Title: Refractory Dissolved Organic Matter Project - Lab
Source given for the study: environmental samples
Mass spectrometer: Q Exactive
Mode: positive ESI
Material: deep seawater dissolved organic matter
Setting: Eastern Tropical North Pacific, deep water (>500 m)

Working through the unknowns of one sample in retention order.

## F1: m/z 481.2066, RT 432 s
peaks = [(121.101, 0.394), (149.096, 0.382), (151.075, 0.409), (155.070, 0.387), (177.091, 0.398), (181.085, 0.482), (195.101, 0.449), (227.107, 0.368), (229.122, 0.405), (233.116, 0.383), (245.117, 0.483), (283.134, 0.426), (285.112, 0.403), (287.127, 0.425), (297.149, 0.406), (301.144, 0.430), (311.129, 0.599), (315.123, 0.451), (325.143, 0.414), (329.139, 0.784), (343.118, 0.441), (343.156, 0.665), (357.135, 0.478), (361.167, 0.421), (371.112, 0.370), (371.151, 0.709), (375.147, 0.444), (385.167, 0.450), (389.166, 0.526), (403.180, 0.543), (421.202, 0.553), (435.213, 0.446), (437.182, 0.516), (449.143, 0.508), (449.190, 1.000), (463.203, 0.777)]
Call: Ion formula probably C24H33O10+. This ion alone may not settle the call.

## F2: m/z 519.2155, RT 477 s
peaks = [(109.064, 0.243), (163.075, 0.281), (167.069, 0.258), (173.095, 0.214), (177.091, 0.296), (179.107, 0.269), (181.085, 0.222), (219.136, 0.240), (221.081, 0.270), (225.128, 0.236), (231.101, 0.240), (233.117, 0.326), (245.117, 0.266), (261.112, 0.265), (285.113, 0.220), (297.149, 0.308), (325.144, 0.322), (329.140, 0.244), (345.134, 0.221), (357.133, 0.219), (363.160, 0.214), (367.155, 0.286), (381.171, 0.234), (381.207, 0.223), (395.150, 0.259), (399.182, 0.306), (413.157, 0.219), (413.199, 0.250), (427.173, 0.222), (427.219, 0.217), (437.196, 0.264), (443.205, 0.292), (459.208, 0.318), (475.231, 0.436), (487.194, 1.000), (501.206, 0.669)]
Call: Small ions: 109.064 C7H9O+.

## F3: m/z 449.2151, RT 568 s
peaks = [(95.085, 0.271, "C7H11+"), (109.063, 0.285), (109.100, 0.269, "C8H13+"), (119.084, 0.327, "C9H11+"), (121.100, 0.393, "C9H13+"), (133.099, 0.295), (135.116, 0.292, "C10H15+"), (145.100, 0.308, "C11H13+"), (157.100, 0.286), (161.094, 0.322), (165.089, 0.279), (169.085, 0.276, "C9H13O3+"), (169.100, 0.272, "C13H13+"), (185.094, 0.273, "C11H14NaO+"), (189.089, 0.274), (191.105, 0.293, "C12H15O2+"), (217.121, 0.266, "C14H17O2+"), (227.105, 0.308, "C15H15O2+"), (229.121, 0.298, "C15H17O2+"), (231.100, 0.303), (233.152, 0.316, "C15H21O2+"), (241.157, 0.288, "C17H21O+"), (269.152, 0.384), (297.147, 0.360, "C19H21O3+"), (297.182, 0.295, "C18H26NaO2+"), (307.169, 0.262), (311.162, 0.328, "C20H23O3+"), (311.198, 0.340, "C19H28NaO2+"), (325.180, 0.306), (339.158, 0.279, "C21H23O4+"), (339.193, 0.313), (353.209, 0.301), (357.205, 0.336, "C22H29O4+ loss of H5NaO4"), (371.227, 0.265), (389.205, 0.313), (413.190, 1.000)]
Call: Ion formula probably C22H34NaO8+. This ion alone may not settle the call. Confidence 0.62.
